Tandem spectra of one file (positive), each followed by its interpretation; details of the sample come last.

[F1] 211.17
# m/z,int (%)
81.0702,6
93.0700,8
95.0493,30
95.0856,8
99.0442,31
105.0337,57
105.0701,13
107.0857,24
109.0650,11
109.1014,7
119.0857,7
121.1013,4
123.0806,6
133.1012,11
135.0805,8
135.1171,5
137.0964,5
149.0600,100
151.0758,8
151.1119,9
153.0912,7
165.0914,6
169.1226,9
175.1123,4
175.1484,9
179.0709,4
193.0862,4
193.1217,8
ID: Small ions: 169.1226 C10H17O2+, 153.0912 C9H13O2+, 151.1119 C10H15O+, 123.0806 C8H11O+, 109.1014 C8H13+, 109.0650 C7H9O+, 107.0857 C8H11+, 99.0442 C5H7O2+, 95.0856 C7H11+, 95.0493 C6H7O+, 93.0700 C7H9+, 81.0702 C6H9+. Observed at 5.7 min.

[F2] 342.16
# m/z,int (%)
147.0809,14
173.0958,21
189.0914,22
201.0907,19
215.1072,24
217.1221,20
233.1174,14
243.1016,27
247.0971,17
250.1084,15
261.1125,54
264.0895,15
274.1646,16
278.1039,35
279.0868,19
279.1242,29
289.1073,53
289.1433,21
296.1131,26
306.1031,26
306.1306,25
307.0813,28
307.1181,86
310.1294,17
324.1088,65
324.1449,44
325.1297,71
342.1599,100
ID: Likely calcium adduct ion: CaC16H27N2O2Na+. (p = 0.54). Observed at 3.5 min.

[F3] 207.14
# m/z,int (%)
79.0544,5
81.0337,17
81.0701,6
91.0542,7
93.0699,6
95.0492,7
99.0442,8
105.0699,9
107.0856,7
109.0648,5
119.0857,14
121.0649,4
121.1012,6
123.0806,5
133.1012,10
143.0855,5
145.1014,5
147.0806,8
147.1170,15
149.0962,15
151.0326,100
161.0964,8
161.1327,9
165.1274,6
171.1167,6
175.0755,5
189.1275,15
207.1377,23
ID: Small ions: 161.1327 C12H17+, 149.0962 C10H13O+, 147.1170 C11H15+, 133.1012 C10H13+, 119.0857 C9H11+, 107.0856 C8H11+, 105.0699 C8H9+, 99.0442 C5H7O2+, 93.0699 C7H9+, 81.0701 C6H9+, 81.0337 C5H5O+. Observed at 6.8 min.

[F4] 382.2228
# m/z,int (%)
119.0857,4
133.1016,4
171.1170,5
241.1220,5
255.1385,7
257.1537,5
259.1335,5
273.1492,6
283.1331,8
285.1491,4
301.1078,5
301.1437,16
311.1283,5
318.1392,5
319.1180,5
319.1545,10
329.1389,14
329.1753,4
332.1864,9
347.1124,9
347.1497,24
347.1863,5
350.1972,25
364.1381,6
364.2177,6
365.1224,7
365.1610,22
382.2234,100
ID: Small ions: 171.1170 C13H15+, 133.1016 C10H13+, 119.0857 C9H11+. Observed at 5.2 min.

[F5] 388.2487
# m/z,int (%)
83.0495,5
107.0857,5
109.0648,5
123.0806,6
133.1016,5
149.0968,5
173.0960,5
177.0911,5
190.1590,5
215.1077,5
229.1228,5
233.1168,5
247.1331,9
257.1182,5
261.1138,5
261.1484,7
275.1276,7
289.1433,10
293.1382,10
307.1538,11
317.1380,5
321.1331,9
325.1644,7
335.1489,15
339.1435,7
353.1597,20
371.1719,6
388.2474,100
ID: Small ions: 149.0968 C10H13O+, 133.1016 C10H13+, 123.0806 C8H11O+, 109.0648 C7H9O+, 107.0857 C8H11+, 83.0495 C5H7O+. Observed at 6.1 min.

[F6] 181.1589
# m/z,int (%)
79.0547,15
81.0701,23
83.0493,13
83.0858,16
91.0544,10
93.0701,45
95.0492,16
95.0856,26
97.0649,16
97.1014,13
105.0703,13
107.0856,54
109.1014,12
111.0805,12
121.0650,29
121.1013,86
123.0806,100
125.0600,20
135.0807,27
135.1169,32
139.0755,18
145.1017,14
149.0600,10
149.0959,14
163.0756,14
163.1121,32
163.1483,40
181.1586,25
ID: Small ions: 163.1483 C12H19+, 135.1169 C10H15+, 123.0806 C8H11O+, 121.1013 C9H13+, 111.0805 C7H11O+, 109.1014 C8H13+, 107.0856 C8H11+, 97.1014 C7H13+, 97.0649 C6H9O+, 95.0856 C7H11+, 95.0492 C6H7O+, 93.0701 C7H9+, 83.0858 C6H11+, 83.0493 C5H7O+, 81.0701 C6H9+, 79.0547 C6H7+. Observed at 6.8 min.

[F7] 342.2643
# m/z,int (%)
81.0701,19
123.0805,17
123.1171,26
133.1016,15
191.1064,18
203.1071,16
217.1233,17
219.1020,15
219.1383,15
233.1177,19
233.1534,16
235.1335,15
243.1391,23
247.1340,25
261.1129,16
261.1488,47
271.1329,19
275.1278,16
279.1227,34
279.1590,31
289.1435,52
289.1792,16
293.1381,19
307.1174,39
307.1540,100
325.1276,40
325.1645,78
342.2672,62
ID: Small ions: 133.1016 C10H13+, 123.1171 C9H15+, 123.0805 C8H11O+, 81.0701 C6H9+. Observed at 6.0 min.

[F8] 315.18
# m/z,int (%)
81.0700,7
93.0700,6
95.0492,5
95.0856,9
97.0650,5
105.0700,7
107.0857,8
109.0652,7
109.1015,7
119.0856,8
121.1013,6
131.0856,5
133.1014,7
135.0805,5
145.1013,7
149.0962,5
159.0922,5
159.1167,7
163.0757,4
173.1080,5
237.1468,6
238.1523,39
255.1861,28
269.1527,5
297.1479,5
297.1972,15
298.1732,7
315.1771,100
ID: Small ions: 173.1080 C11H13N2+, 159.0922 C10H11N2+, 149.0962 C10H13O+, 135.0805 C9H11O+, 133.1014 C10H13+, 121.1013 C9H13+, 119.0856 C9H11+, 109.1015 C8H13+, 109.0652 C7H9O+, 107.0857 C8H11+, 105.0700 C8H9+, 97.0650 C6H9O+, 95.0856 C7H11+, 95.0492 C6H7O+, 93.0700 C7H9+, 81.0700 C6H9+. Observed at 6.4 min.

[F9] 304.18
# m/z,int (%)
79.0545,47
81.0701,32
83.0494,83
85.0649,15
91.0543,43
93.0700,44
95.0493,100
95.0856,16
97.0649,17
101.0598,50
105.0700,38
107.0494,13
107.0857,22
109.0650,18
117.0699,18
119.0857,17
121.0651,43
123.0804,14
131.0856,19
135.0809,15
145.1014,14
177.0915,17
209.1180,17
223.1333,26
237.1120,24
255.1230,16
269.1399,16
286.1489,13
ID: Small ions: 145.1014 C11H13+, 131.0856 C10H11+, 123.0804 C8H11O+, 119.0857 C9H11+, 117.0699 C9H9+, 109.0650 C7H9O+, 107.0857 C8H11+, 105.0700 C8H9+, 101.0598 C5H9O2+, 97.0649 C6H9O+, 95.0856 C7H11+, 95.0493 C6H7O+, 93.0700 C7H9+, 91.0543 C7H7+, 85.0649 C5H9O+, 83.0494 C5H7O+, 81.0701 C6H9+, 79.0545 C6H7+. Often a marker: 91.0543 (benzyl or tropylium); isomers are possible. Observed at 6.6 min.

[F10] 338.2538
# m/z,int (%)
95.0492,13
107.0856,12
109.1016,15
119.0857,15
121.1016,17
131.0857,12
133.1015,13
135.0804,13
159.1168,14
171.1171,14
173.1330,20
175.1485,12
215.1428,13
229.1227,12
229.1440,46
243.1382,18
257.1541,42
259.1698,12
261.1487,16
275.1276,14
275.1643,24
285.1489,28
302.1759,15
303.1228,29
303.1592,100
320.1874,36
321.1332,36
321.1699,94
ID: Small ions: 135.0804 C9H11O+, 133.1015 C10H13+, 131.0857 C10H11+, 121.1016 C9H13+, 119.0857 C9H11+, 109.1016 C8H13+, 107.0856 C8H11+, 95.0492 C6H7O+. Observed at 6.6 min.

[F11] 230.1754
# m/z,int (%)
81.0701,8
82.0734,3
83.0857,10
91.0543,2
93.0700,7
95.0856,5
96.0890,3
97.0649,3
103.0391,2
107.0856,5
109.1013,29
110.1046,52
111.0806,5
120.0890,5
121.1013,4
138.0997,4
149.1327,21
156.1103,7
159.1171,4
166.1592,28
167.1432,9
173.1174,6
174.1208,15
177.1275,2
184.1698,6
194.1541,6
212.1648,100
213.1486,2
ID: Small ions: 173.1174 C9H17O3+, 167.1432 C11H19O+, 166.1592 C11H20N+, 111.0806 C7H11O+, 109.1013 C8H13+, 95.0856 C7H11+, 83.0857 C6H11+, 81.0701 C6H9+. Observed at 6.6 min.

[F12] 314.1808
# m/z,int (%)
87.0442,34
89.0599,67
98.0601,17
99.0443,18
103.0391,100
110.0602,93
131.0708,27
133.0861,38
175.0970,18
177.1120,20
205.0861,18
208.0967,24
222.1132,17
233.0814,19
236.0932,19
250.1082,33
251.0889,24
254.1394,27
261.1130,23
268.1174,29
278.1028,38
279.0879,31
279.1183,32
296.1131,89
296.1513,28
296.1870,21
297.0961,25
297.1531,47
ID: Small ions: 133.0861 C6H13O3+, 131.0708 C6H11O3+, 110.0602 C6H8NO+, 103.0391 C4H7O3+, 99.0443 C5H7O2+, 98.0601 C5H8NO+, 89.0599 C4H9O2+, 87.0442 C4H7O2+. Often a marker: 133.0861 (polyethylene glycol unit), 89.0599 (polyethylene glycol unit); isomers are possible. Observed at 3.0 min.

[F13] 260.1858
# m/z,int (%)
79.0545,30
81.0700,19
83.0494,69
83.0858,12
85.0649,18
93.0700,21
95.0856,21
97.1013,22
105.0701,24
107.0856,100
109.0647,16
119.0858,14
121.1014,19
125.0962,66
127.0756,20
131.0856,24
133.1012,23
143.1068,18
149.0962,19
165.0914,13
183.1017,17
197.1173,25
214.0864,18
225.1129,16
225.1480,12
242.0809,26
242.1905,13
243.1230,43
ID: Small ions: 143.1068 C8H15O2+, 127.0756 C7H11O2+, 125.0962 C8H13O+, 97.1013 C7H13+, 95.0856 C7H11+, 85.0649 C5H9O+, 83.0858 C6H11+, 83.0494 C5H7O+, 81.0700 C6H9+. Observed at 6.0 min.

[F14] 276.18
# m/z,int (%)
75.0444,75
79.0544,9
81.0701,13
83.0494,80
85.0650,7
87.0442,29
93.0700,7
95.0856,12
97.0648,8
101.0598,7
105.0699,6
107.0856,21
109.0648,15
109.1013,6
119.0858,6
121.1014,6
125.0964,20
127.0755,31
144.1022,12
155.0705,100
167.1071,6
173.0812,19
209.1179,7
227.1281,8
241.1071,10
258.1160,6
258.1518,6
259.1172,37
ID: Small ions: 173.0812 C8H13O4+, 144.1022 C7H14NO2+, 127.0755 C7H11O2+, 125.0964 C8H13O+, 121.1014 C9H13+, 119.0858 C9H11+, 109.1013 C8H13+, 107.0856 C8H11+, 105.0699 C8H9+, 101.0598 C5H9O2+, 97.0648 C6H9O+, 95.0856 C7H11+, 93.0700 C7H9+, 87.0442 C4H7O2+, 85.0650 C5H9O+, 83.0494 C5H7O+, 81.0701 C6H9+, 79.0544 C6H7+, 75.0444 C3H7O2+. Observed at 6.8 min.

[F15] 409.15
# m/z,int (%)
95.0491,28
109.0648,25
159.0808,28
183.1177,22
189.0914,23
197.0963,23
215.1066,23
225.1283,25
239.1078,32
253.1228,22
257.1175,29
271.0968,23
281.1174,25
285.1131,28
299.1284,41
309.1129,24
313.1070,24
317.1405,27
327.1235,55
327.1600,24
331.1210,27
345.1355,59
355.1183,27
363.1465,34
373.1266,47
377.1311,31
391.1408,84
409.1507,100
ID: Small ions: 109.0648 C7H9O+, 95.0491 C6H7O+. Observed at 4.1 min.

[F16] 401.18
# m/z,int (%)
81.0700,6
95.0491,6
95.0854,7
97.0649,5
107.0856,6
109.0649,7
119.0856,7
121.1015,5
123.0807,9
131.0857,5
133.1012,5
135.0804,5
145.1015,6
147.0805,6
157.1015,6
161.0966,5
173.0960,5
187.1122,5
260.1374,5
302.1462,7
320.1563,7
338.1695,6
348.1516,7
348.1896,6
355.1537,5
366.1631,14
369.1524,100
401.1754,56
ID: Small ions: 157.1015 C12H13+, 145.1015 C11H13+, 135.0804 C9H11O+, 123.0807 C8H11O+, 121.1015 C9H13+, 119.0856 C9H11+, 109.0649 C7H9O+, 107.0856 C8H11+, 95.0854 C7H11+, 95.0491 C6H7O+, 81.0700 C6H9+. Observed at 6.1 min.

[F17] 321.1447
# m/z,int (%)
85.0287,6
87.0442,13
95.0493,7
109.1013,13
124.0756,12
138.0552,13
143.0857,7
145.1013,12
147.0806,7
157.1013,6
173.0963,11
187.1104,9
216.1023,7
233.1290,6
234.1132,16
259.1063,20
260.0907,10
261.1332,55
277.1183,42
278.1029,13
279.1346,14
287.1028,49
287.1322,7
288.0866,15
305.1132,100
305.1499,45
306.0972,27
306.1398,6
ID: Small ions: 157.1013 C12H13+, 145.1013 C11H13+, 143.0857 C11H11+, 138.0552 C7H8NO2+, 124.0756 C7H10NO+, 109.1013 C8H13+, 95.0493 C6H7O+, 87.0442 C4H7O2+, 85.0287 C4H5O2+. Observed at 2.0 min.

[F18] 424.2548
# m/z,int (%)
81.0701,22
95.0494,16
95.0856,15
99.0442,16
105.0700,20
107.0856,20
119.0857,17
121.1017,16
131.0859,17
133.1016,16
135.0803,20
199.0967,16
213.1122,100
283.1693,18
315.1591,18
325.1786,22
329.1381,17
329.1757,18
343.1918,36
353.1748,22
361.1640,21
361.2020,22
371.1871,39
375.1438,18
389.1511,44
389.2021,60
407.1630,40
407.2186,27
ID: Small ions: 135.0803 C9H11O+, 133.1016 C10H13+, 131.0859 C10H11+, 121.1017 C9H13+, 119.0857 C9H11+, 107.0856 C8H11+, 105.0700 C8H9+, 99.0442 C5H7O2+, 95.0856 C7H11+, 95.0494 C6H7O+, 81.0701 C6H9+. Observed at 7.2 min.

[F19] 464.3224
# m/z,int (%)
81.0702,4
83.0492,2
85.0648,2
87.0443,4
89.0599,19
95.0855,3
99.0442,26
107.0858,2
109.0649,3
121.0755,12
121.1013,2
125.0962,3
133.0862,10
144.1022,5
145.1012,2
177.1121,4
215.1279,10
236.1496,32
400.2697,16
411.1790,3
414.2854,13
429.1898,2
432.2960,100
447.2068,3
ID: Small ions: 144.1022 C7H14NO2+, 133.0862 C6H13O3+, 99.0442 C5H7O2+, 89.0599 C4H9O2+. Often a marker: 89.0599 (polyethylene glycol unit); isomers are possible. Observed at 7.2 min.

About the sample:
Source given for the study: environmental samples
MS platform: Q Exactive
Preparation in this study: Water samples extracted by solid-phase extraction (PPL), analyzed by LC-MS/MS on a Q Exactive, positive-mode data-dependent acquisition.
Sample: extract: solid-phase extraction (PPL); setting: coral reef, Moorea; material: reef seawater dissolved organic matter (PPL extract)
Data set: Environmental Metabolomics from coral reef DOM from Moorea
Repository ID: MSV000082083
